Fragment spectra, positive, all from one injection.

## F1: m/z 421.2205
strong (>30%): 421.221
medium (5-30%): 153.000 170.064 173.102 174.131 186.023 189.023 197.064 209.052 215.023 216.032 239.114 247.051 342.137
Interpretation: By mass alone: 173.102 C6H13N4O2+. Elutes at 3.6 min. Collision energy 15.

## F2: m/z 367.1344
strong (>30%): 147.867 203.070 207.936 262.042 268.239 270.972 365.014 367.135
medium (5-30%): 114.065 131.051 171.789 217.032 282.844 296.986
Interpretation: By mass alone: 114.065 C4H8N3O+. Elutes at 6.4 min. Collision energy 15.

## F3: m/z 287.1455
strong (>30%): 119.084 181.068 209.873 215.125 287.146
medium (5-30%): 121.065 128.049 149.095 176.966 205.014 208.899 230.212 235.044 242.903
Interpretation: No confident match or formula. Elutes at 3.5 min. Collision energy 15.

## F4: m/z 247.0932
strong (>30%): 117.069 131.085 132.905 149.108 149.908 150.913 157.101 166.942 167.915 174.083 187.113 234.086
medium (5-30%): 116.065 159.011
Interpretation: Unassigned. Elutes at 6.2 min. Collision energy 15.

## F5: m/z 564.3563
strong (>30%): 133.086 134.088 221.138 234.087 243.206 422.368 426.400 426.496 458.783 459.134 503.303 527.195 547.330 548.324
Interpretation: Losses from the precursor: NH3 to 547.330. Tentative composition C24H54NO13+. This ion alone may not settle the call. Much of the strong signal is not assigned to this ion. Elutes at 2.8 min. Collision energy 15.

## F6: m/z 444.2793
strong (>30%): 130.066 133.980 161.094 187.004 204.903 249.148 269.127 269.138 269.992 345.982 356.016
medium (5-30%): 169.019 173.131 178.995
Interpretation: By mass alone: 130.066 C9H8N+. Elutes at 2.8 min. Collision energy 15.

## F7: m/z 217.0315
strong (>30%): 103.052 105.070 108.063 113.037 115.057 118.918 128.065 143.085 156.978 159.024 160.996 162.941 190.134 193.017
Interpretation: No confident match or formula. Elutes at 4.0 min. Collision energy 15.

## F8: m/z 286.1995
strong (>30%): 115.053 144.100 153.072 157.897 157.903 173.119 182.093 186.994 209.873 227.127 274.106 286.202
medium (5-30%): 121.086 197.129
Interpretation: Losses from the precursor: C3H9N to 227.127. Tentative composition C15H28NO4+. A better scan would help confirm this. Much of the strong signal is not assigned to this ion. Elutes at 5.7 min. Collision energy 15.

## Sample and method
Mass spectrometer: Waters SYNAPT G2-S
